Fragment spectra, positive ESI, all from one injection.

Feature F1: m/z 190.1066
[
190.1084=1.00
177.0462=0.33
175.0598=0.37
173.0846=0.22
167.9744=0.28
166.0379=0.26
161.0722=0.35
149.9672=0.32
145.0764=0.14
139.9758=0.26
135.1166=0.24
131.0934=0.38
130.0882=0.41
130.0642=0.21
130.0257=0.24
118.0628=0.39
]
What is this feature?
Best ion formula, uncertain: C8H16NO4+. A better scan would help confirm this. Some main peaks are unassigned, so the spectrum may be mixed. Observed at 5.9 min.

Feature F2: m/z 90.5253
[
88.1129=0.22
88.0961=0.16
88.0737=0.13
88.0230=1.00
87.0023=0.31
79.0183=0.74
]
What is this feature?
Unknown. Observed at 6.0 min.

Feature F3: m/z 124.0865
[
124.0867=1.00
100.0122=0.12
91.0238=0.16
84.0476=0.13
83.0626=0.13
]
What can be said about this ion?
Best ion formula, uncertain: C6H10N3+. A better scan would help confirm this. Observed at 6.0 min.

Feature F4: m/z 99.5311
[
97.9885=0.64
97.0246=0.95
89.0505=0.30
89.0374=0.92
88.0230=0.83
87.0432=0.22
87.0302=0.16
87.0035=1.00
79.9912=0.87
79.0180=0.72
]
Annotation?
Not annotated. Observed at 6.0 min.

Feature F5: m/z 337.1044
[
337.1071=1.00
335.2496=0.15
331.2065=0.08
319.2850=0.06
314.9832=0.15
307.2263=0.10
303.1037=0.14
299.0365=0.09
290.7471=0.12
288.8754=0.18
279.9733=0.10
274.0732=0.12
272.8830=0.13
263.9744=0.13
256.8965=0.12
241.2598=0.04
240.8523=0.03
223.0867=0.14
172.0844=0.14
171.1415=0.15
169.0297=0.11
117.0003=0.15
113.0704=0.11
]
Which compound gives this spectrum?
Best ion formula, uncertain: C18H18NaO5+. Another ion of the same compound would help confirm this. Observed at 6.0 min.

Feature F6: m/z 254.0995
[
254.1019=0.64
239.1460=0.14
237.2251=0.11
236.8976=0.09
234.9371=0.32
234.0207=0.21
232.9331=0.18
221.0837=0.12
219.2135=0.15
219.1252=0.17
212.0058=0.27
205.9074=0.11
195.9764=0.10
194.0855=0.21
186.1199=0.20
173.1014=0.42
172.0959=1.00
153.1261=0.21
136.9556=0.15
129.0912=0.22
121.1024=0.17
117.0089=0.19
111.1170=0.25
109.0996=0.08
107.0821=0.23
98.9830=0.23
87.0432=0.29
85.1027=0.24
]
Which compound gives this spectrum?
Low-mass fragments fit 87.0432 C4H7O2+, 85.1027 C6H13+. Observed at 6.1 min.

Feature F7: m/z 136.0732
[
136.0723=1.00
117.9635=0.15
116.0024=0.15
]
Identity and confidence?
Best ion formula, uncertain: C6H11NNaO+. Another ion of the same compound would help confirm this. Observed at 6.1 min.

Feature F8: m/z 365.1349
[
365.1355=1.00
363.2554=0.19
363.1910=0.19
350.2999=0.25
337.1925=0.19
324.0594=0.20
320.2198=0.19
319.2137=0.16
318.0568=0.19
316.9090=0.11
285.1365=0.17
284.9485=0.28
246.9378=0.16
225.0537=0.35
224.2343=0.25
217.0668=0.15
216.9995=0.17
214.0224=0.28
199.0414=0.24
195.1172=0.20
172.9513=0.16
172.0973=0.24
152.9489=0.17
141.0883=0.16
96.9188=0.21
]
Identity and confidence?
Best ion formula, uncertain: C20H22NaO5+. Another ion of the same compound would help confirm this. Some main peaks are unassigned, so the spectrum may be mixed. Observed at 6.1 min.

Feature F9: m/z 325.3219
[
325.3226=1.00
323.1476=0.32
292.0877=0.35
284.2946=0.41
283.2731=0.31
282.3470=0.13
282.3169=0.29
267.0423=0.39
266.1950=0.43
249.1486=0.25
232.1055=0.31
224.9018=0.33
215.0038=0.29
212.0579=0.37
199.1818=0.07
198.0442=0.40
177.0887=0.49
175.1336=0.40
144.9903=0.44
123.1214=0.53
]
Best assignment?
Mass differences fit C3H6 to 283.2731, HNCO to 282.3169. Observed at 6.2 min.

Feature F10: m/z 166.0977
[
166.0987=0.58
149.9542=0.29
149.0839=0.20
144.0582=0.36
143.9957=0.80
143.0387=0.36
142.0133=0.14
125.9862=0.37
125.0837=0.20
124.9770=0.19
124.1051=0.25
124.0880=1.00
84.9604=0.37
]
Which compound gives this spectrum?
Mass differences fit C2H2O to 124.0880. Observed at 6.2 min.

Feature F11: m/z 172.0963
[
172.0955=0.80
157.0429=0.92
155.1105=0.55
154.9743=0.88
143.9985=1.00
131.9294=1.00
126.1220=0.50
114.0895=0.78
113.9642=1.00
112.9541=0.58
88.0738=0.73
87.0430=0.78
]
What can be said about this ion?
Best ion formula, uncertain: C8H14NO3+. A better scan would help confirm this. Some main peaks are unassigned, so the spectrum may be mixed. Observed at 6.2 min.

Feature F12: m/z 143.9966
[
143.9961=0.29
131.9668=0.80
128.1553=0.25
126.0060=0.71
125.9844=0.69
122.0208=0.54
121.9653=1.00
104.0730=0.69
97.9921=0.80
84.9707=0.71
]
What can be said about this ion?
Reads as inorganic or metal-containing ion. A better scan would help confirm this. Observed at 6.2 min.

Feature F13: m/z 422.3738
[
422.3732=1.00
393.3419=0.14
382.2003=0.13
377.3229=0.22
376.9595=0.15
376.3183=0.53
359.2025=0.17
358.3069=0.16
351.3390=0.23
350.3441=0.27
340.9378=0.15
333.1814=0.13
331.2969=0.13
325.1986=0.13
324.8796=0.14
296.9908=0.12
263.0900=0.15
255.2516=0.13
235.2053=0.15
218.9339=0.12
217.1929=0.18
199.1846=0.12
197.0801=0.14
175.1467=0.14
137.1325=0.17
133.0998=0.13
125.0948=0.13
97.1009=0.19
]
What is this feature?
Low-mass fragments fit 97.1009 C7H13+. Tentative formulas, best first: C25H48N3O2+ (score 0.12, explains 49%). Observed at 6.3 min.

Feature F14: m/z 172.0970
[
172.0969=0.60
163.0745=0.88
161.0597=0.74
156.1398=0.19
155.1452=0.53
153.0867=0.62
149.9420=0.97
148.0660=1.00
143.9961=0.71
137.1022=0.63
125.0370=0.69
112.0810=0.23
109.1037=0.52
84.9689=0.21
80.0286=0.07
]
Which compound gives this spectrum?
Best ion formula, uncertain: C8H14NO3+. Another ion of the same compound would help confirm this. Some main peaks are unassigned, so the spectrum may be mixed. Observed at 6.3 min.

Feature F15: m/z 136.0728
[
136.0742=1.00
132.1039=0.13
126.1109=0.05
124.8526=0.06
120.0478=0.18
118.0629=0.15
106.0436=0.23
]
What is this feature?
Best ion formula, uncertain: C6H11NNaO+. A better scan would help confirm this. Observed at 6.4 min.

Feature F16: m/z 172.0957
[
172.0986=0.91 precursor
130.9842=0.56
87.0450=1.00 C4H7O2+ (C4H7NO lost)
]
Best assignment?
Best ion formula, uncertain: C8H14NO3+. A better scan would help confirm this. Observed at 6.5 min.

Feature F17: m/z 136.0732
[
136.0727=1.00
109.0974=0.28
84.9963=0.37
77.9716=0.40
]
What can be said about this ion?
Best ion formula, uncertain: C6H11NNaO+. A better scan would help confirm this. Some main peaks are unassigned, so the spectrum may be mixed. Observed at 6.5 min.

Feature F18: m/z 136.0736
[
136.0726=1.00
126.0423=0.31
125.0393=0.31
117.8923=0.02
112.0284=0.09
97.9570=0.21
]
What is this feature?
Best ion formula, uncertain: C6H11NNaO+. A better scan would help confirm this. Observed at 6.5 min.

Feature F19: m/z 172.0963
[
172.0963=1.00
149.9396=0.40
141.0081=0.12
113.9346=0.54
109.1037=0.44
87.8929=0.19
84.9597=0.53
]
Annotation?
Best ion formula, uncertain: C8H14NO3+. A better scan would help confirm this. Observed at 6.6 min.

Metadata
Organism or sample type: Homo sapiens
Acquired on: maXis (Bruker Daltonics maXis series)
Preparation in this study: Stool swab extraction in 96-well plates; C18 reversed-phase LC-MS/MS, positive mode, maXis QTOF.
Material: human stool
Dataset: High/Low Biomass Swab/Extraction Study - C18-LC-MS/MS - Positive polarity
Keywords: HighBiomass, LowBiomass
